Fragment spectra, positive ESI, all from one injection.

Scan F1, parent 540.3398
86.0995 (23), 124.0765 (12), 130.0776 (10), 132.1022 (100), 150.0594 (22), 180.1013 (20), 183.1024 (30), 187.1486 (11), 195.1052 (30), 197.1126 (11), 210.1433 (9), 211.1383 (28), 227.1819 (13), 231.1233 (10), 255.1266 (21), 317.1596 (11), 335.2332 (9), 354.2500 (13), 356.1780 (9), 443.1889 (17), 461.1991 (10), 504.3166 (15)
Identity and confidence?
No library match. Formula: undetermined. Neutral losses: 2 H2O to 504.3166. By mass alone: 132.1022 C6H14NO2+. Eluted at 293 s.

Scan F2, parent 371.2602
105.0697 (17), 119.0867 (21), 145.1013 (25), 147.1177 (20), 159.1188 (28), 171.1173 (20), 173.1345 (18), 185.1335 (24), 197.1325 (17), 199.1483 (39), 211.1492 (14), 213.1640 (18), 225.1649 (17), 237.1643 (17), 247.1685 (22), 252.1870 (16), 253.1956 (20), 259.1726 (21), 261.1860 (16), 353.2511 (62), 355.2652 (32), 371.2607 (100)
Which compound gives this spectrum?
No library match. Candidate ion formulas, none certain: C21H39O3S+ (score 0.24, explains 63%). By mass alone: 171.1173 C13H15+, 145.1013 C11H13+, 105.0697 C8H9+. Eluted at 310 s.

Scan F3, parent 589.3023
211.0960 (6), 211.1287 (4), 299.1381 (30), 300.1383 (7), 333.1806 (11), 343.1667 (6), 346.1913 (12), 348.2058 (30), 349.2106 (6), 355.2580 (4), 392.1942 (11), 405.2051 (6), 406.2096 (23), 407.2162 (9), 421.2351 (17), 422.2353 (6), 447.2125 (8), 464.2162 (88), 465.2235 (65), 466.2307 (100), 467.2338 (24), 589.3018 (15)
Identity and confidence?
C33H41N4O6+; most likely C33H40N4O6 as [M+H]+. No structure assigned. Likely class: Tetrapyrroles and derivatives. (p = 0.85). Eluted at 279 s.
Candidates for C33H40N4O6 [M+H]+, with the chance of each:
- CC=C1C(=CC2=NC(=Cc3[nH]c(CC4NC(=O)C(CC)=C4C)c(C)c3CCC(=O)O)C(CCC(=O)O)=C2C)NC(=O)C1C (in silico): 0.13
- not listed: 0.87
Peak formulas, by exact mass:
- 589.3018 C33H41N4O6+ (precursor)
- 466.2307 C26H32N3O5+ loss of C7H9NO
- 465.2235 C28H33O6+ loss of C5H8N4
- 464.2162 C26H30N3O5+ loss of C7H11NO
- 447.2125 C28H31O5+ loss of C5H10N4O
- 407.2162 C21H31N2O6+ loss of C12H10N2
- 406.2096 C24H28N3O3+ loss of C9H13NO3
- 405.2051 C26H29O4+ loss of C7H12N4O2
- 392.1942 C23H26N3O3+ loss of C10H15NO3
- 348.2058 C22H26N3O+
- 346.1913 C22H24N3O+
- 333.1806 C18H25N2O4+
- 300.1383 C21H18NO+
- 299.1381 C17H19N2O3+
- 211.1287 C7H19N2O5+

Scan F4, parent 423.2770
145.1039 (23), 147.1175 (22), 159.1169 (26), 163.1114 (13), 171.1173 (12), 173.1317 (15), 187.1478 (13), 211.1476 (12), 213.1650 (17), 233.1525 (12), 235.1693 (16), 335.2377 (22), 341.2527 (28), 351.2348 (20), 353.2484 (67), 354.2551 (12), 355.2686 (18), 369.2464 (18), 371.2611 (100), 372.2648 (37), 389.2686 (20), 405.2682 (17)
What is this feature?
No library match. Formula: undetermined. By mass alone: 173.1317 C13H17+, 171.1173 C13H15+, 163.1114 C11H15O+, 159.1169 C12H15+. Eluted at 309 s.

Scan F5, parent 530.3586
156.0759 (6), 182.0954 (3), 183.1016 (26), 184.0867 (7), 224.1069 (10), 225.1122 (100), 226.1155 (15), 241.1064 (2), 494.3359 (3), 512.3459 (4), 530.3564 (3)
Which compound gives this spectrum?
Likely His-CDCA, CC(CCC(=O)NC(Cc1cnc[nH]1)C(=O)O)C1CCC2C3C(O)CC4CC(O)CCC4(C)C3CCC12C or a close isomer (C30H47N3O5, [M+H]+). Likely class: Steroids and steroid derivatives. (p = 0.78). Eluted at 285 s.
Candidates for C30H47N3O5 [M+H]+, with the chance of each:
- CC(CCC(=O)O)C1CCC2C3C(O)CC4CC(NC(Cc5cnc[nH]5)C(=O)O)CCC4(C)C3CCC12C: 0.07
- His-CDCA, CC(CCC(=O)NC(Cc1cnc[nH]1)C(=O)O)C1CCC2C3C(O)CC4CC(O)CCC4(C)C3CCC12C: 0.05
- not listed: 0.88
Peak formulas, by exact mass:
- 530.3564 C30H48N3O5+ (precursor)
- 225.1122 C12H17O4+
- 224.1069 C15H14NO+
- 184.0867 C11H10N3+
- 183.1016 C10H15O3+
- 156.0759 C6H10N3O2+

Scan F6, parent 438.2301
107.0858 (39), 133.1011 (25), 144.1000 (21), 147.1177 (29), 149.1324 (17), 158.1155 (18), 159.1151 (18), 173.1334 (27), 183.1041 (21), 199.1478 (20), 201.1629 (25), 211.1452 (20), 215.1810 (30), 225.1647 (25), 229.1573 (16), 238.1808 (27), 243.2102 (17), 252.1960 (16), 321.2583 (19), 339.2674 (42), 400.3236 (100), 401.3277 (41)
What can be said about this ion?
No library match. Formula: undetermined. By mass alone: 149.1324 C11H17+, 133.1011 C10H13+, 107.0858 C8H11+. Eluted at 320 s.

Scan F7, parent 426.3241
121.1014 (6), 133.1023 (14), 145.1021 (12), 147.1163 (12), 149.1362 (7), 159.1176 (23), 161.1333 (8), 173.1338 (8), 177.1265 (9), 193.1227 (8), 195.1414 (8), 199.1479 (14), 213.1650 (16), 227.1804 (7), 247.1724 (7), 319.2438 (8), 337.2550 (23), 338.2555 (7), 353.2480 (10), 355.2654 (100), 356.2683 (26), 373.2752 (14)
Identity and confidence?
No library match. Formula: undetermined. By mass alone: 147.1163 C11H15+, 121.1014 C9H13+. Eluted at 301 s.

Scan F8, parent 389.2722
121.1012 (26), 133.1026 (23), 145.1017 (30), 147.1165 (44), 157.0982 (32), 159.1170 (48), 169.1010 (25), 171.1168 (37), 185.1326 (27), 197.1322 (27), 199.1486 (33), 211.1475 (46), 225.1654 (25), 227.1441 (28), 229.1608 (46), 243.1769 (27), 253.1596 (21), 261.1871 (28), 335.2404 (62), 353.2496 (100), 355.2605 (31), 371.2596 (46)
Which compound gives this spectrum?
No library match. Candidate ion formulas, none certain: C21H41O4S+ (score 0.49, explains 86%). Neutral losses: H2O to 371.2596, 2 H2O to 353.2496, 3 H2O to 335.2404. By mass alone: 171.1168 C13H15+, 169.1010 C13H13+, 159.1170 C12H15+, 147.1165 C11H15+, 145.1017 C11H13+, 121.1012 C9H13+. Eluted at 295 s.

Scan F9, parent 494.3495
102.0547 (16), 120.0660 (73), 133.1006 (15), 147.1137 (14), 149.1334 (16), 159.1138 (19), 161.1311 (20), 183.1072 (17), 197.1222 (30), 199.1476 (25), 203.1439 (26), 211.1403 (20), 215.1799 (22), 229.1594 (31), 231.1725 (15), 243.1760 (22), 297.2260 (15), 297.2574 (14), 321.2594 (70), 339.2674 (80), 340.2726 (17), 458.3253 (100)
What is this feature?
Ion formula probably C28H48NO6+. This scan alone may not settle the call. Eluted at 321 s.

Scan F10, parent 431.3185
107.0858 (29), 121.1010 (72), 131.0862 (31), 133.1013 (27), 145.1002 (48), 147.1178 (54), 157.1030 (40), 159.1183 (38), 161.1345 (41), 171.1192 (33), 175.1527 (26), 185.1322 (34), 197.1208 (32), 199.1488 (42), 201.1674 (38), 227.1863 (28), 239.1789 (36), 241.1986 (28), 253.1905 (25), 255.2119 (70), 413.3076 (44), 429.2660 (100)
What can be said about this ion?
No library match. Formula: undetermined. Neutral losses: H2O to 413.3076. By mass alone: 145.1002 C11H13+, 133.1013 C10H13+, 121.1010 C9H13+, 107.0858 C8H11+. Eluted at 298 s.

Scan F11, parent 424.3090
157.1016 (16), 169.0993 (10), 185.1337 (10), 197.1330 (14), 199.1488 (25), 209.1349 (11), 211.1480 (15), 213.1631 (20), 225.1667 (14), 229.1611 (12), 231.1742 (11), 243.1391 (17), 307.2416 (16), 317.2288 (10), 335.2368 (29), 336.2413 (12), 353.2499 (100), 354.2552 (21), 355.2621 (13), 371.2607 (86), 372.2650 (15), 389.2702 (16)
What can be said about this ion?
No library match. Formula: undetermined. Neutral losses: H2O + NH3 to 389.2702. By mass alone: 157.1016 C12H13+. Eluted at 296 s.

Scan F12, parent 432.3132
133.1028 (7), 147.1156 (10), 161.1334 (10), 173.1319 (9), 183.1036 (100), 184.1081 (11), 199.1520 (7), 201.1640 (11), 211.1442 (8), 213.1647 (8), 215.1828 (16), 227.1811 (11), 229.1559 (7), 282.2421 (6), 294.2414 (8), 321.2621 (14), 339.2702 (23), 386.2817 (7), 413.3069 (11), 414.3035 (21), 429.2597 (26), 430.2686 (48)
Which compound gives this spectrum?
Ion formula probably C26H42NO4+. This scan alone may not settle the call. Eluted at 304 s.

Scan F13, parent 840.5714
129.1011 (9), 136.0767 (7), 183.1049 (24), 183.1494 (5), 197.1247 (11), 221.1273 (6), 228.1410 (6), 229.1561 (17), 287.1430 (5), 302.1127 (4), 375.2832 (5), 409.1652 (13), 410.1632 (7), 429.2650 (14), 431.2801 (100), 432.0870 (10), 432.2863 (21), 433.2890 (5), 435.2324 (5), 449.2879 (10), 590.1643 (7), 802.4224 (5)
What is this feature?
Ion formula probably C48H80NaO10+. What was isolated is the M+1 isotope of that ion. (p = 0.82). Eluted at 315 s.

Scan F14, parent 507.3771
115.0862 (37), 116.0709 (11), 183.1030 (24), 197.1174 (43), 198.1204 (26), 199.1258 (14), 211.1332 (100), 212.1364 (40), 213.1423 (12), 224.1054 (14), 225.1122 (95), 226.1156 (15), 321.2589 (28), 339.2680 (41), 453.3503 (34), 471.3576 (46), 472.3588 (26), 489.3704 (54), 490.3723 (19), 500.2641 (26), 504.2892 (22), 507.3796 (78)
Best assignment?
C29H51N2O5+; most likely C29H50N2O5 as [M+H]+. No structure assigned. Likely class: Steroids and steroid derivatives. (p = 0.89). Eluted at 283 s.
Peak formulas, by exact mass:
- 507.3796 C29H51N2O5+ (precursor)
- 471.3576 C29H47N2O3+ loss of 2 H2O
- 225.1122 C12H17O4+
- 224.1054 C15H14NO+
- 211.1332 C12H19O3+
- 197.1174 C11H17O3+
- 183.1030 C13H13N+•
- 116.0709 C5H10NO2+
- 115.0862 C5H11N2O+

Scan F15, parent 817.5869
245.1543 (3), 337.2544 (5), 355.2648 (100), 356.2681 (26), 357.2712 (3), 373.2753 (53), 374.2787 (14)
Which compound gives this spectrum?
Ion formula probably C48H81O10+. This scan alone may not settle the call. Eluted at 313 s.

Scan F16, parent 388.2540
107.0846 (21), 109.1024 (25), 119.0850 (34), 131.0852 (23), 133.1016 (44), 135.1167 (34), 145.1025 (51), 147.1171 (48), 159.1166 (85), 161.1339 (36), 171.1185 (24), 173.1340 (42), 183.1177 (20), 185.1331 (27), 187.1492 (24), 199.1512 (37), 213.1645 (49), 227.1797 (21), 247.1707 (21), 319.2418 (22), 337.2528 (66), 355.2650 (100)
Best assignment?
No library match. Formula: undetermined. By mass alone: 159.1166 C12H15+, 147.1171 C11H15+, 135.1167 C10H15+, 133.1016 C10H13+, 131.0852 C10H11+, 119.0850 C9H11+, 107.0846 C8H11+. Eluted at 301 s.

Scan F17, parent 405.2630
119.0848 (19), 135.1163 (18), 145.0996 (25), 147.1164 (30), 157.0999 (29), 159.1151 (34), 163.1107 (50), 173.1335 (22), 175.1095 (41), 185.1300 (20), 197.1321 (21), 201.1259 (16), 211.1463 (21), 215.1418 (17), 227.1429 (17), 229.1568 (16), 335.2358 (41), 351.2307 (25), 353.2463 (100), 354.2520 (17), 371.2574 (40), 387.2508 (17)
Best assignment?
Ion formula C24H37O5+; adduct and structure open. Likely class: Steroids and steroid derivatives. This scan alone may not settle the call. (p = 0.98). Eluted at 280 s.
Peak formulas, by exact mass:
- 387.2508 C24H35O4+ loss of H2O
- 351.2307 C24H31O2+ loss of 3 H2O
- 229.1568 C16H21O+ loss of C8H16O4
- 227.1429 C16H19O+ loss of C8H18O4
- 215.1418 C15H19O+ loss of C9H18O4
- 211.1463 C16H19+ loss of C8H18O5
- 201.1259 C14H17O+
- 197.1321 C15H17+
- 163.1107 C11H15O+
- 157.0999 C12H13+
- 147.1164 C11H15+
- 135.1163 C10H15+
- 119.0848 C9H11+

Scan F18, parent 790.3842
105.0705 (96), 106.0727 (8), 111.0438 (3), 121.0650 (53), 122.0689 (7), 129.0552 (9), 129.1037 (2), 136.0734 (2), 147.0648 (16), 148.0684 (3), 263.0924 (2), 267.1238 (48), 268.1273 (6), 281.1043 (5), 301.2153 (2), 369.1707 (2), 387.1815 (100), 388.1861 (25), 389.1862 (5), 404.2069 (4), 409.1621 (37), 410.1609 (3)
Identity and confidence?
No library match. Formula: undetermined. By mass alone: 129.0552 C6H9O3+, 121.0650 C8H9O+, 105.0705 C8H9+. Eluted at 317 s.

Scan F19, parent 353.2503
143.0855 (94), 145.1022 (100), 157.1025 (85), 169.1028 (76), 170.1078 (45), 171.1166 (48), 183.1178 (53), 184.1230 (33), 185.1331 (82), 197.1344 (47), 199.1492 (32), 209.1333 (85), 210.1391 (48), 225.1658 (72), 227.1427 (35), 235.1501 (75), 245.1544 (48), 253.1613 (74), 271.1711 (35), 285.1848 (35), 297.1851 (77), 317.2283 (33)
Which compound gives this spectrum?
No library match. Formula: undetermined. Neutral losses: 2 H2O to 317.2283. By mass alone: 143.0855 C11H11+. Eluted at 294 s.

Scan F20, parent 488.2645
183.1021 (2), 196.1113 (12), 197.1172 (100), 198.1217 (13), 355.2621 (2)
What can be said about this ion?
Ion formula probably C27H38NO7+. This scan alone may not settle the call. (p = 0.78). Eluted at 279 s.
Peak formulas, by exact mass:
- 197.1172 C11H17O3+
- 196.1113 C14H14N+

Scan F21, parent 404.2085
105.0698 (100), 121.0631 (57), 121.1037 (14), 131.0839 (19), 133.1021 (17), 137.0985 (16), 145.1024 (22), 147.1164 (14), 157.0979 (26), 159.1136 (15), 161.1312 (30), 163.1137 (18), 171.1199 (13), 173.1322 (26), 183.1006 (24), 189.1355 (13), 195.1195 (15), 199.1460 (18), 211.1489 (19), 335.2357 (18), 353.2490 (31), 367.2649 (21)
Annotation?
Ion formula probably C22H30NO6+. This scan alone may not settle the call. Eluted at 318 s.

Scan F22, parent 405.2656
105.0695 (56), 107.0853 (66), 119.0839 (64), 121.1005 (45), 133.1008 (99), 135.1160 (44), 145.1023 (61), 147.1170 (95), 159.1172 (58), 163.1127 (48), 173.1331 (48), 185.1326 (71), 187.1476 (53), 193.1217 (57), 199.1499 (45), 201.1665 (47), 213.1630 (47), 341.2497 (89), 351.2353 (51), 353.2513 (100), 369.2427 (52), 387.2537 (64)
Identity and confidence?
Ion formula C24H37O5+; adduct and structure open. Likely class: Steroids and steroid derivatives. (p = 1.00). Eluted at 307 s.
Peak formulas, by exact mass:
- 387.2537 C24H35O4+ loss of H2O
- 369.2427 C24H33O3+ loss of 2 H2O
- 213.1630 C16H21+ loss of C8H16O5
- 193.1217 C12H17O2+
- 187.1476 C14H19+
- 185.1326 C14H17+
- 159.1172 C12H15+
- 147.1170 C11H15+
- 135.1160 C10H15+
- 133.1008 C10H13+
- 121.1005 C9H13+
- 107.0853 C8H11+
- 105.0695 C8H9+

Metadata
Organism or sample type: Mus musculus
Mass spectrometer: impact
Study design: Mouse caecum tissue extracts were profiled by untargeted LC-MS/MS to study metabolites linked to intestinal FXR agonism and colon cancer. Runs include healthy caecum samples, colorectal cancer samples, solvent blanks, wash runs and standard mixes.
This injection: material: caecum tissue; method: C18 RP-UHPLC, Bruker Maxis Impact, positive ESI; health: healthy; extract: methanol-water (1:1)
Dataset: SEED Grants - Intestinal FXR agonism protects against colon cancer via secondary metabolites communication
Tags: SEED Grants, Mouse, GNPS, Metabolomics
